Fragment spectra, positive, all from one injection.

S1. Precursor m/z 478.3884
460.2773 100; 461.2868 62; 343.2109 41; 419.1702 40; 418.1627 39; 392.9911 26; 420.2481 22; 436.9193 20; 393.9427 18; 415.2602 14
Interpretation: Ion formula probably C29H52NO4+. Some main peaks are unassigned, so the spectrum may be mixed. Retention 32.6 min.

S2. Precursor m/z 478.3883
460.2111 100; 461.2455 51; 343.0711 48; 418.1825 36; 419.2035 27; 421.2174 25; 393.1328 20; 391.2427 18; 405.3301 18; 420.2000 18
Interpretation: Ion formula probably C29H52NO4+. This scan alone may not settle the call. Some main peaks are unassigned, so the spectrum may be mixed. Retention 31.3 min.

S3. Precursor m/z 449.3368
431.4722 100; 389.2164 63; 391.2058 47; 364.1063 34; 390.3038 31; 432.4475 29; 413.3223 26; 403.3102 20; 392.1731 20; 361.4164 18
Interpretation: Ion formula probably C26H45N2O4+. This scan alone may not settle the call. Some main peaks are unassigned, so the spectrum may be mixed. Retention 32.2 min.

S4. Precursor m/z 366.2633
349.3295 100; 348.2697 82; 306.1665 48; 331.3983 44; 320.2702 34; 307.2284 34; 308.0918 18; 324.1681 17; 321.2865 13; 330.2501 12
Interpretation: Ion formula probably C21H36NO4+. This scan alone may not settle the call. Some main peaks are unassigned, so the spectrum may be mixed. Retention 32.4 min.

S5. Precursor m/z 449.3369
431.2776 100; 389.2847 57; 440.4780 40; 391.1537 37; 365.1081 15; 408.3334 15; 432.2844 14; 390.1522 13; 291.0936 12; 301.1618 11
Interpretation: Ion formula probably C26H45N2O4+. Some main peaks are unassigned, so the spectrum may be mixed. Retention 31.8 min.

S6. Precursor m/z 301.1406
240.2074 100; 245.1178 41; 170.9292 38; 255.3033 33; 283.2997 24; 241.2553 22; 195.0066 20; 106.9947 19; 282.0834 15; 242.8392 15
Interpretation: Ion formula probably C16H22NaO4+. This scan alone may not settle the call. Some main peaks are unassigned, so the spectrum may be mixed. Retention 32.9 min.

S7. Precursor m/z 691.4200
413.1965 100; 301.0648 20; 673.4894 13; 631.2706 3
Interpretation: Tentative formulas, best first: C42H59O8+ (score 0.14, explains 45%). Retention 33.3 min.

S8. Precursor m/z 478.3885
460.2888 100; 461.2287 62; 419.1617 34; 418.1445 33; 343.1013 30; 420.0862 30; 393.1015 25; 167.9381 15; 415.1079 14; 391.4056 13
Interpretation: Ion formula probably C29H52NO4+. Some main peaks are unassigned, so the spectrum may be mixed. Retention 30.5 min.

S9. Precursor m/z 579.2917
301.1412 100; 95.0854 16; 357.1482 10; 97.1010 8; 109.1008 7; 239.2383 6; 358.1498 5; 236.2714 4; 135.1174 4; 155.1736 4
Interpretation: Ion formula probably C32H44NaO8+. Retention 31.0 min.
Peak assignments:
- 357.1482 C22H22NaO3+
- 239.2383 C16H31O+
- 109.1008 C8H13+
- 97.1010 C7H13+
- 95.0854 C7H11+

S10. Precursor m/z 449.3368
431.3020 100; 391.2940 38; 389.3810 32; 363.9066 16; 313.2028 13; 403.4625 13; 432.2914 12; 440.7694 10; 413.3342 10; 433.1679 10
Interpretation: Ion formula probably C26H45N2O4+. Retention 31.4 min.
Peak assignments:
- 431.3020 C26H41NO4+•
- 391.2940 C23H39N2O3+ loss of C3H6O

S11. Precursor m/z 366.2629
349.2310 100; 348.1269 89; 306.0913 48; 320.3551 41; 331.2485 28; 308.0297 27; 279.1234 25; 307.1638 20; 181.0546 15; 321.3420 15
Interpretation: Ion formula probably C21H36NO4+. This scan alone may not settle the call. Some main peaks are unassigned, so the spectrum may be mixed. Retention 31.1 min.

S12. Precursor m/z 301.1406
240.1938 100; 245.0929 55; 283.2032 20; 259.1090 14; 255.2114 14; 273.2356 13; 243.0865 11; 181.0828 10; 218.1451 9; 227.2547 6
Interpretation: Ion formula probably C16H22NaO4+. This scan alone may not settle the call. Some main peaks are unassigned, so the spectrum may be mixed. Retention 31.2 min.

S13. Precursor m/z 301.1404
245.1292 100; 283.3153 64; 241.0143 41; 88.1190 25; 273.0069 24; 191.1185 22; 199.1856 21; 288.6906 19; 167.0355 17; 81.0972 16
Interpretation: Ion formula probably C16H22NaO4+. This scan alone may not settle the call. Some main peaks are unassigned, so the spectrum may be mixed. Retention 32.5 min.

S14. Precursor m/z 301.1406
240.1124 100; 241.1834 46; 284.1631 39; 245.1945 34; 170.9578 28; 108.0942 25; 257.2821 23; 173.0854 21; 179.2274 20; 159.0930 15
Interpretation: Ion formula probably C16H22NaO4+. This scan alone may not settle the call. Retention 32.1 min.

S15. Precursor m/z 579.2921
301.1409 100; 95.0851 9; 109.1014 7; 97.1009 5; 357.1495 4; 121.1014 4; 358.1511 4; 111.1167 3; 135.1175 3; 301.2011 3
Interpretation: Ion formula probably C32H44NaO8+. Retention 32.8 min.
Peak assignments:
- 357.1495 C15H26NaO8+
- 301.1409 C16H22NaO4+
- 109.1014 C8H13+
- 97.1009 C7H13+
- 95.0851 C7H11+

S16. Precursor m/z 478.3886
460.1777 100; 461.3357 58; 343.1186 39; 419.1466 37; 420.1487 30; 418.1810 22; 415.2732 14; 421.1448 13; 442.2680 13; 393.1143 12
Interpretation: Ion formula probably C29H52NO4+. Some main peaks are unassigned, so the spectrum may be mixed. Retention 32.2 min.

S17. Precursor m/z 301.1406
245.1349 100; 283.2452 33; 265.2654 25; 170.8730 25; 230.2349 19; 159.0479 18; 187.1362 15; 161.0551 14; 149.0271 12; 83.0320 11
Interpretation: Ion formula probably C16H22NaO4+. This scan alone may not settle the call. Some main peaks are unassigned, so the spectrum may be mixed. Retention 30.4 min.

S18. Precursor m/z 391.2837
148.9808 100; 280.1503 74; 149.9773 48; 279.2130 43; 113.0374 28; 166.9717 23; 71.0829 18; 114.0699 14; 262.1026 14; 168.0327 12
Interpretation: Ion formula probably C24H39O4+. Some main peaks are unassigned, so the spectrum may be mixed. Retention 31.4 min.

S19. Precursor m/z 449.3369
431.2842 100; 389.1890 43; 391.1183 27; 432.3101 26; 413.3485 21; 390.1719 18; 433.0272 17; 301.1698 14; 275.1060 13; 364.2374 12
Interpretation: Ion formula probably C26H45N2O4+. Some main peaks are unassigned, so the spectrum may be mixed. Retention 31.0 min.

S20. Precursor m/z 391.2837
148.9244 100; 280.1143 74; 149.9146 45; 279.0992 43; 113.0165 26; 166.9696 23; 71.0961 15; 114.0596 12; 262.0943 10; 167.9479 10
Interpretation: The ion is C24H39O4+. This scan alone may not settle the call. Some main peaks are unassigned, so the spectrum may be mixed. Retention 31.0 min.

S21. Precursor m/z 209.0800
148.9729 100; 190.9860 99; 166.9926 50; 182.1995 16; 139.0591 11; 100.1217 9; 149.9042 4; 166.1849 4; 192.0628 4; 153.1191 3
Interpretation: Ion formula probably C11H13O4+. This scan alone may not settle the call. Some main peaks are unassigned, so the spectrum may be mixed. Retention 32.9 min.

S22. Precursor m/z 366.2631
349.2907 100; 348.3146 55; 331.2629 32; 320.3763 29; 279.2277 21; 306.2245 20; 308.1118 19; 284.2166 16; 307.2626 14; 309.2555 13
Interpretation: Ion formula probably C21H36NO4+. This scan alone may not settle the call. Some main peaks are unassigned, so the spectrum may be mixed. Retention 31.9 min.

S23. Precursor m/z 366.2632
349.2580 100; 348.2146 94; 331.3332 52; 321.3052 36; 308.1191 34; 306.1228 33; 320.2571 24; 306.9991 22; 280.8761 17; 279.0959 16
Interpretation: Ion formula probably C21H36NO4+. Some main peaks are unassigned, so the spectrum may be mixed. Retention 30.7 min.

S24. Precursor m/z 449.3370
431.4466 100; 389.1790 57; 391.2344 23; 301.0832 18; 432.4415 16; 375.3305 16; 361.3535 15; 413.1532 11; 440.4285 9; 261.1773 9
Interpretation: Ion formula probably C26H45N2O4+. This scan alone may not settle the call. Some main peaks are unassigned, so the spectrum may be mixed. Retention 33.3 min.

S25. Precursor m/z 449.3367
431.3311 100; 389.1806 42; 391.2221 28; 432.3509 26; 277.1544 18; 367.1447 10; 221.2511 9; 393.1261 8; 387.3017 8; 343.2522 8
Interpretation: The ion is C26H45N2O4+. Retention 32.9 min.

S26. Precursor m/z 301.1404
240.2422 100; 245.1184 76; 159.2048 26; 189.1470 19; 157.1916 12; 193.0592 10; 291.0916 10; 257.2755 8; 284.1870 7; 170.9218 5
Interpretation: Ion formula probably C16H22NaO4+. Retention 30.8 min.

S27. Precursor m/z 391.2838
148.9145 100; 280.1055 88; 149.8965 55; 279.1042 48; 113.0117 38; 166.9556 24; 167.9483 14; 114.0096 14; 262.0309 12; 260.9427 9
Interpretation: Ion formula probably C24H39O4+. This scan alone may not settle the call. Some main peaks are unassigned, so the spectrum may be mixed. Retention 32.6 min.

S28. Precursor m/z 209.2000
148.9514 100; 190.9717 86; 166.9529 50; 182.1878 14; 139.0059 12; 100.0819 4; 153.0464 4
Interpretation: Reads as siloxane background ion. This scan alone may not settle the call. Retention 32.7 min.

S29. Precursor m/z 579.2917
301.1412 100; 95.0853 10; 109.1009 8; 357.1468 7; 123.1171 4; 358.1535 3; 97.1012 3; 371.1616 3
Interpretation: Ion formula probably C32H44NaO8+. Retention 32.2 min.
Peak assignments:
- 357.1468 C22H22NaO3+
- 123.1171 C9H15+
- 109.1009 C8H13+
- 95.0853 C7H11+

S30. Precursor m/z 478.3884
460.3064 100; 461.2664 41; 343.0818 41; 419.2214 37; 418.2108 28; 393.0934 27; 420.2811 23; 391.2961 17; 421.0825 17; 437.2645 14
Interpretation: Ion formula probably C29H52NO4+. This scan alone may not settle the call. Some main peaks are unassigned, so the spectrum may be mixed. Retention 33.0 min.

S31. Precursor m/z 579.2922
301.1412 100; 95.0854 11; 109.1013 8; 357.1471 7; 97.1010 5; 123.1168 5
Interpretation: Ion formula probably C32H44NaO8+. Retention 30.4 min.
Peak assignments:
- 357.1471 C22H22NaO3+
- 123.1168 C9H15+
- 109.1013 C8H13+
- 97.1010 C7H13+
- 95.0854 C7H11+

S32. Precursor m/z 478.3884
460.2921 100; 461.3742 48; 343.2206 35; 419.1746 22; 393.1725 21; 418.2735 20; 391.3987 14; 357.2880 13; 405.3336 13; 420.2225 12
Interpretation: Ion formula probably C29H52NO4+. This scan alone may not settle the call. Some main peaks are unassigned, so the spectrum may be mixed. Retention 31.9 min.

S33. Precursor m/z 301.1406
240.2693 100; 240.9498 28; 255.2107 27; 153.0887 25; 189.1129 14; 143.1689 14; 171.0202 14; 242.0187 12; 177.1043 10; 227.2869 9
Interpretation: Ion formula probably C16H22NaO4+. This scan alone may not settle the call. Some main peaks are unassigned, so the spectrum may be mixed. Retention 31.7 min.

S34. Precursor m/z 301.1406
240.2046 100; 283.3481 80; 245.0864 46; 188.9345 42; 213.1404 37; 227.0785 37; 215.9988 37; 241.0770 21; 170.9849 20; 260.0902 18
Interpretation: Ion formula probably C16H22NaO4+. This scan alone may not settle the call. Some main peaks are unassigned, so the spectrum may be mixed. Retention 33.3 min.

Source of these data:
Acquired on: LTQ Velos ETD
Method: LC-MS/MS lipidomics, positive mode
Run type: blank
Title: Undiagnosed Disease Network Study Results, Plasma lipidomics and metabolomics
